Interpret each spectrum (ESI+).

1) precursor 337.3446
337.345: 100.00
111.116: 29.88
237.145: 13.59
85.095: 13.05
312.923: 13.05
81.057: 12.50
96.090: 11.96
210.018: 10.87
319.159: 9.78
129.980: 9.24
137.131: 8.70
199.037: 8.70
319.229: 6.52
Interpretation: Tentative composition C23H45O+. A better scan would help confirm this. Retention 11.8 min.

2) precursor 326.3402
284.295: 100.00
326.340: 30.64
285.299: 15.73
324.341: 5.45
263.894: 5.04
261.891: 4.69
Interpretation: Tentative composition C21H44NO+. A better scan would help confirm this. Confidence 0.87. Retention 11.5 min.

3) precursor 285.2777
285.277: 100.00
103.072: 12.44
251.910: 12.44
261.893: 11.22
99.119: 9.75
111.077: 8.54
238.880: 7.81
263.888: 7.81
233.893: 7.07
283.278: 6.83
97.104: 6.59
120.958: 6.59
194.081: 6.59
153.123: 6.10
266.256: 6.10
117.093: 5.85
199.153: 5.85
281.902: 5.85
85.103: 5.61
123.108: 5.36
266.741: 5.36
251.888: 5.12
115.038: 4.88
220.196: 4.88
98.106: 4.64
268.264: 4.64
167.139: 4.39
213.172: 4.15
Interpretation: Ion formula C18H37O2+; adduct and structure open. A better scan would help confirm this. Retention 11.0 min.

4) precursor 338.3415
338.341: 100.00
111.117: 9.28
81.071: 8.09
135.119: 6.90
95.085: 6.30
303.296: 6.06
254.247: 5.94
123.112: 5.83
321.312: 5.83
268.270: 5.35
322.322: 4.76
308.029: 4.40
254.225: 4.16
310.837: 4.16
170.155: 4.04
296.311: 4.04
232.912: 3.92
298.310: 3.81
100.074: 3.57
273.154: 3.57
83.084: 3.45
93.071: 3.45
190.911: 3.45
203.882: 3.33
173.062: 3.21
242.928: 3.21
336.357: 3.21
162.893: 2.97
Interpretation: Tentative composition C22H44NO+. Retention 11.3 min.

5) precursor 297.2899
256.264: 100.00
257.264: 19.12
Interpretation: Tentative composition C18H37N2O+. Confidence 0.71. Retention 10.6 min.

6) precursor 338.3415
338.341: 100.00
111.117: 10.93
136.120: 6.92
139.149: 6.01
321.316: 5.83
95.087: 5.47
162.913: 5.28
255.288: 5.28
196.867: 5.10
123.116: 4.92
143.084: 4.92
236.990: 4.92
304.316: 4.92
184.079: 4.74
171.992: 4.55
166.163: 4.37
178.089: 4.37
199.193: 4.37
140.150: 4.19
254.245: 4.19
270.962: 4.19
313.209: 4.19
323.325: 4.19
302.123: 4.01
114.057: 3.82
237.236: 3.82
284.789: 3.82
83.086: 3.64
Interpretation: Tentative composition C22H44NO+. Retention 11.3 min.

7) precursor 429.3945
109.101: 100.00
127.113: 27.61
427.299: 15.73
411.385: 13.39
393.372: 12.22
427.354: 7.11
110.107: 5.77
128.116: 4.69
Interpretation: Tentative composition C26H53O4+. A better scan would help confirm this. Confidence 0.82. Retention 11.4 min.

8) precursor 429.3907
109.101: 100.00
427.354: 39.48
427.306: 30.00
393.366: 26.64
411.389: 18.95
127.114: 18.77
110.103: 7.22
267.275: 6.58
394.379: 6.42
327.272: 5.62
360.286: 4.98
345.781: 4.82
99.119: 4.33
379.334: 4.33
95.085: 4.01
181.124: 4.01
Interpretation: Tentative composition C26H53O4+. A better scan would help confirm this. Retention 11.4 min.

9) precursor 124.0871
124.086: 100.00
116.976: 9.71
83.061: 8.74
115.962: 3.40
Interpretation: Ion formula C6H10N3+; adduct and structure open. A better scan would help confirm this. Retention 11.6 min.

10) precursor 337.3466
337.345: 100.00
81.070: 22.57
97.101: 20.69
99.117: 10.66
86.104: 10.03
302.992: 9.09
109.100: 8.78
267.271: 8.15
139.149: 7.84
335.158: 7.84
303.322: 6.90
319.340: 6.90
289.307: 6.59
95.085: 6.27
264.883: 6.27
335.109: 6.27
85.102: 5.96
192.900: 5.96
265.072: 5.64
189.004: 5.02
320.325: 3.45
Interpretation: Tentative composition C23H45O+. Retention 11.8 min.

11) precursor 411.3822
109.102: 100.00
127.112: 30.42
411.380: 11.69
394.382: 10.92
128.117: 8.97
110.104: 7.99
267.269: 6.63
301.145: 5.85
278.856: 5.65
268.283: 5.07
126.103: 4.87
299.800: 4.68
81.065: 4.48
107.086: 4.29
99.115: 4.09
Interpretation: C26H51O3+; most likely C26H50O3 as [M+H]+. No structure assigned. A better scan would help confirm this. Confidence 0.76. Retention 11.4 min.
Structure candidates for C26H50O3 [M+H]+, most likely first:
  4-(oxolan-2-yl)butan-2-yl octadecanoate, CCCCCCCCCCCCCCCCCC(=O)OC(C)CCC1CCCO1, p=0.12
  something else, p=0.88

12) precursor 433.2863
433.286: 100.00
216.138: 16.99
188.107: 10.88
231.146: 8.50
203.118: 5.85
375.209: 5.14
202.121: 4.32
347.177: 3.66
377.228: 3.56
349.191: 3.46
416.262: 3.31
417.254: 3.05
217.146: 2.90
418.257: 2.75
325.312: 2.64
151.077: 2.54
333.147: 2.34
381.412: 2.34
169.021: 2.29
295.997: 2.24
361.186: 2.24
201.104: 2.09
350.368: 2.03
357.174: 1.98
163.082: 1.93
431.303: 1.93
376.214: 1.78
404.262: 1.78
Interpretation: C28H37N2O2+; most likely C28H36N2O2 as [M+H]+. No structure assigned. Confidence 0.75. Retention 10.6 min.
Structure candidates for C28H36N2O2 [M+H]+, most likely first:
  CCOc1ccc2c(c1)C(C)=CC(C)(C)N2c1cc(OCC)cc2c1NC(C)(C)C=C2C, p=0.37
  something else, p=0.63

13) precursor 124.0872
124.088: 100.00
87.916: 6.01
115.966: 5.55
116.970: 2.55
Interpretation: Tentative composition C6H10N3+. Retention 11.6 min.

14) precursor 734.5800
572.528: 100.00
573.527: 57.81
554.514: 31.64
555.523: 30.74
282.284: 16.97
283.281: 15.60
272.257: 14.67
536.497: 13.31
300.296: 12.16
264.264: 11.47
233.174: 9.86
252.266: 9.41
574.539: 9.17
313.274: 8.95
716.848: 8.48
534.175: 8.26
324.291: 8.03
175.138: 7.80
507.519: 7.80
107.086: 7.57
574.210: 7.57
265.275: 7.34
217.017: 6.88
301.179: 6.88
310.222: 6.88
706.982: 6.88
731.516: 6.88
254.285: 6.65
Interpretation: Probably HexCer 34:0;O4, C40H79NO10, as [M+H]+. Confidence 0.75. Retention 11.6 min.

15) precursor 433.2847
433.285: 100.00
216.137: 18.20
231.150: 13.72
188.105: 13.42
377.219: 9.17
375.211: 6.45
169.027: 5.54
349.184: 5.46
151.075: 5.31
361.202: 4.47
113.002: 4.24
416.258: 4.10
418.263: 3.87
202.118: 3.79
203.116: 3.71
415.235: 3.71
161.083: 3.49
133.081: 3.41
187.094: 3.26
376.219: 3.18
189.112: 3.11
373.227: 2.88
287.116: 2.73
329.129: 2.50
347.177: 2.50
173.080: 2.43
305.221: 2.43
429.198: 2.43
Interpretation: Tentative composition C28H37N2O2+. Confidence 0.63. Retention 10.6 min.
Structure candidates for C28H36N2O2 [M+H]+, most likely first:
  CCOc1ccc2c(c1)C(C)=CC(C)(C)N2c1cc(OCC)cc2c1NC(C)(C)C=C2C, p=0.37
  something else, p=0.63

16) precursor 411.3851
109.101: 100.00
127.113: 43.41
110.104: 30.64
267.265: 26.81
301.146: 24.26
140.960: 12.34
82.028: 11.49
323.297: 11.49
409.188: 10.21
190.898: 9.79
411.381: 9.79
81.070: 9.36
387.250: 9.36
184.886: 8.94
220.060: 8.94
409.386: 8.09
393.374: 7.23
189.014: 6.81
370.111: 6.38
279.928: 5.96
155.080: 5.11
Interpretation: Ion formula C26H51O3+; adduct and structure open. A better scan would help confirm this. Confidence 0.95. Retention 11.4 min.

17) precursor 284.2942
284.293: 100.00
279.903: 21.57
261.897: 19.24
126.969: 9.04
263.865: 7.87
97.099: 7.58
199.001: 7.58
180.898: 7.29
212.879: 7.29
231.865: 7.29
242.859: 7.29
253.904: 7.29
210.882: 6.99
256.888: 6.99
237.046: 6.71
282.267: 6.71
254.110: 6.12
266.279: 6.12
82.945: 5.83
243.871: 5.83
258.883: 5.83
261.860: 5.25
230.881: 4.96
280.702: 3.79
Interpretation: Tentative composition C18H38NO+. Retention 11.3 min.

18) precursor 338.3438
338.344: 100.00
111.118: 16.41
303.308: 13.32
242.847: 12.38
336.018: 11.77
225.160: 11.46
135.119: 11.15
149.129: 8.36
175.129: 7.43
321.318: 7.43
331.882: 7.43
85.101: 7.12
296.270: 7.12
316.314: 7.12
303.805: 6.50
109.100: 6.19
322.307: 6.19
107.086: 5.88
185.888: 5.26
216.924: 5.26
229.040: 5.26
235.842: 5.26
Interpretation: Tentative composition C22H44NO+. A better scan would help confirm this. Retention 11.3 min.

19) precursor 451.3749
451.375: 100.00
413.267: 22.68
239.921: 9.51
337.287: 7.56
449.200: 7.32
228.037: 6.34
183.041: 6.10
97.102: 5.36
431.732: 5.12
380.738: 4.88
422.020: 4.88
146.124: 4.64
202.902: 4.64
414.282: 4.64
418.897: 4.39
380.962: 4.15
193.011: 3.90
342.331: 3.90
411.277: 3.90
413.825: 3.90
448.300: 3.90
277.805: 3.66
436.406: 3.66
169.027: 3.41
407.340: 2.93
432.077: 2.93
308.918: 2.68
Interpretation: Ion formula C26H52NaO4+; adduct and structure open. This ion alone may not settle the call. Retention 11.4 min.

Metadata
Sample origin: Mus musculus
Acquired on: maXis
Study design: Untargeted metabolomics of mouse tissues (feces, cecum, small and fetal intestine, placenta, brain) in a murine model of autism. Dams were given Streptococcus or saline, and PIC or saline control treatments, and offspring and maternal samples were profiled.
Material: cecum
Data set: CalTech murine model autism study
Keywords: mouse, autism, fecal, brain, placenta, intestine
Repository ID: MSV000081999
